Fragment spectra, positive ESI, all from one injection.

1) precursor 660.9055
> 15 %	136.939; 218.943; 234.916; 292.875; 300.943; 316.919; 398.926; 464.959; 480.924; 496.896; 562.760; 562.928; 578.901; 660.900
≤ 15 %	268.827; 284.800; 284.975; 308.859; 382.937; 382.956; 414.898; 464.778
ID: Reads as inorganic or metal-containing ion. Confidence 0.80. Eluted at 0.4 min.

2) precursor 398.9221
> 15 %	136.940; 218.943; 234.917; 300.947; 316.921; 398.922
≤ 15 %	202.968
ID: Reads as inorganic or metal-containing ion. Confidence 0.80. Eluted at 0.5 min.

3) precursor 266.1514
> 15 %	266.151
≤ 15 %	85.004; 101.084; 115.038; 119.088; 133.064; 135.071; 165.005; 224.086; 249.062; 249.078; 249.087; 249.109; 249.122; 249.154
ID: Ion formula probably C13H25KNO2+. This ion alone may not settle the call. Eluted at 0.5 min.

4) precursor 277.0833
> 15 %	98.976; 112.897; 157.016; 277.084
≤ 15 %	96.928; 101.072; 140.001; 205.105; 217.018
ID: Ion formula probably C13H18KO4+. This ion alone may not settle the call. Eluted at 0.5 min.

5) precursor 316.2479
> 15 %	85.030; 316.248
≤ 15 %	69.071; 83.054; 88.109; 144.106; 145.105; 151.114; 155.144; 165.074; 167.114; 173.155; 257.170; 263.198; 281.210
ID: The ion is C17H34NO4+. Eluted at 0.5 min.

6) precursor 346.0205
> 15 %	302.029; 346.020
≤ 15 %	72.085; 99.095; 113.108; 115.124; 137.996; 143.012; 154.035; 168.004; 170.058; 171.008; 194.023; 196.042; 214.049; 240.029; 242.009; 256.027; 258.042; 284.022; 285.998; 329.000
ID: Reads as metal adduct ion. Confidence 0.65. Eluted at 0.5 min.

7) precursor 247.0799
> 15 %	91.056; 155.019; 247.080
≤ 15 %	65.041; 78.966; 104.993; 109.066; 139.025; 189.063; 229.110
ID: Ion formula probably C14H15O2S+. A better scan would help confirm this. Eluted at 0.6 min.

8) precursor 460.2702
> 15 %	119.086 [C9H11+]; 415.211 [C24H31O6+ (loss of C2H7N)]; 460.269 [C26H38NO6+ precursor]
≤ 15 %	129.053; 135.082; 281.138 [C15H21O5+]; 443.209
ID: Ion formula probably C26H38NO6+. Confidence 0.59. Eluted at 0.6 min.

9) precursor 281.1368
> 15 %	85.028 [C4H5O2+]; 91.055 [C7H7+]; 107.088; 135.081 [C9H11O+]; 147.068; 281.140 [C15H21O5+ precursor]
≤ 15 %	55.058; 57.037; 61.029 [C2H5O2+]; 69.035; 81.036; 83.050 [C5H7O+]; 98.975; 100.974; 105.074; 111.045 [C6H7O2+]; 119.087; 129.055 [C6H9O3+]; 133.063; 158.992; 248.077
ID: Ion formula probably C15H21O5+. A better scan would help confirm this. Confidence 0.87. Eluted at 0.6 min.

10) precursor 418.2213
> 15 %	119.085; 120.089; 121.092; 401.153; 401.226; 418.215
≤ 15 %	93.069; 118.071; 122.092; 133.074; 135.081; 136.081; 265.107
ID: Low-mass fragments fit 135.081 C9H11O+, 119.085 C9H11+. Eluted at 0.6 min.

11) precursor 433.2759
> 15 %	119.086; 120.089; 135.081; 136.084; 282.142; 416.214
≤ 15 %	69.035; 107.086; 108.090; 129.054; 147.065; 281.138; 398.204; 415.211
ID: Low-mass fragments fit 135.081 C9H11O+, 119.086 C9H11+, 107.086 C8H11+. Eluted at 0.6 min.

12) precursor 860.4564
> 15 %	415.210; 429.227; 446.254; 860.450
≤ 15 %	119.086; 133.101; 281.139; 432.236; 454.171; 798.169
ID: Low-mass fragments fit 133.101 C10H13+, 119.086 C9H11+. Eluted at 0.8 min.

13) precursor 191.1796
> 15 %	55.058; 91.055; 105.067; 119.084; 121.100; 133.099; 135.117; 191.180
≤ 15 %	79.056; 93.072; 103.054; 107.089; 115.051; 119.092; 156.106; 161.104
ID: The ion is C14H23+. A better scan would help confirm this. Eluted at 0.8 min.

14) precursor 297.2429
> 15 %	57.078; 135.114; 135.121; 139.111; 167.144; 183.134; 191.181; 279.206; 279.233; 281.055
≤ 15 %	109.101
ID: Losses from the precursor: H2O to 279.233. Low-mass fragments fit 167.144 C11H19O+, 109.101 C8H13+. Eluted at 0.8 min.

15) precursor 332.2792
> 15 %	135.117 [C10H15+]; 153.127 [C10H17O+]; 191.179; 332.279 [C18H38NO4+ precursor]
≤ 15 %	93.070 [C7H9+]; 95.086 [C7H11+]; 97.066; 107.086 [C8H11+]; 109.102 [C8H13+]; 119.085 [C9H11+]; 121.102 [C9H13+]; 125.097 [C8H13O+]; 149.061; 149.133 [C11H17+]; 151.147; 167.143 [C11H19O+]; 209.188; 223.063; 253.215; 297.241 [C18H33O3+ (loss of H2O + NH3)]; 315.255
ID: C18H38NO4+; most likely C18H34O4 as [M+NH4]+. No structure assigned. Confidence 0.75. Eluted at 0.8 min.
Candidates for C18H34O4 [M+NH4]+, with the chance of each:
  CC(C)CC(C)(C#CC(C)(CC(C)C)OCCO)OCCO 0.49
  2-(2-hydroxyethoxy)ethyl (Z)-tetradec-9-enoate, CCCCC=CCCCCCCCC(=O)OCCOCCO 0.04
  other 0.47

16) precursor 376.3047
> 15 %	121.102 [C9H13+]; 135.117 [C10H15+]; 151.096 [C6H15O4+]; 153.126; 191.179 [C14H23+]; 209.190; 341.269 [C20H37O4+ (loss of H2O + NH3)]; 376.307 [C20H42NO5+ precursor]
≤ 15 %	57.074; 83.084; 89.062; 93.072; 95.087; 97.066; 107.086 [C8H11+]; 109.101 [C8H13+]; 119.086 [C9H11+]; 125.099; 133.088; 149.132; 253.217; 256.960
ID: Ion formula probably C20H42NO5+. Confidence 0.75. Eluted at 0.8 min.

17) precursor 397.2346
> 15 %	119.086 [C9H11+]; 397.235 [C20H38KO5+ precursor]
≤ 15 %	91.058; 133.064; 135.081 [C9H11O+]; 149.025; 157.106; 159.115; 256.971; 263.126; 337.205
ID: Ion formula probably C20H38KO5+. This ion alone may not settle the call. Confidence 0.64. Eluted at 0.8 min.

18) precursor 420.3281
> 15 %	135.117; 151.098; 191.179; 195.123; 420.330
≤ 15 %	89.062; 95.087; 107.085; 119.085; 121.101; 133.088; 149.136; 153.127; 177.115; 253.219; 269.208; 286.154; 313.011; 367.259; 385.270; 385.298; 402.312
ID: Low-mass fragments fit 135.117 C10H15+, 121.101 C9H13+, 107.085 C8H11+, 95.087 C7H11+. Eluted at 0.9 min.

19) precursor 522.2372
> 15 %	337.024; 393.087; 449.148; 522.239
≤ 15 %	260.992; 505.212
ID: Tentative formulas, best first: C23H40NO10S+, score 0.38. Eluted at 0.9 min.

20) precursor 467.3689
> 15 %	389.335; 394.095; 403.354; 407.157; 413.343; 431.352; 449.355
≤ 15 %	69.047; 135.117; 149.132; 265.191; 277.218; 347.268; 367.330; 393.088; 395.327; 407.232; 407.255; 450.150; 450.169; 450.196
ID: Ion formula probably C28H51O5+. A better scan would help confirm this. Eluted at 0.9 min.

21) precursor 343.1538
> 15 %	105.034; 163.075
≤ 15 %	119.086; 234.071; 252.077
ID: The ion is C20H23O5+. A better scan would help confirm this. Eluted at 1.0 min.

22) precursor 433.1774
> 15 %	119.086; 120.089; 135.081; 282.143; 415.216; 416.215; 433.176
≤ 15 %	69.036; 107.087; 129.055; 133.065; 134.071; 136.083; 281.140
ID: Low-mass fragments fit 134.071 C7H8N3+, 119.086 C9H11+. Eluted at 1.0 min.

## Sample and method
Organism or sample type: Homo sapiens
Sample: material: plasma; clinical group: metabolic syndrome; time: visit 1
Study: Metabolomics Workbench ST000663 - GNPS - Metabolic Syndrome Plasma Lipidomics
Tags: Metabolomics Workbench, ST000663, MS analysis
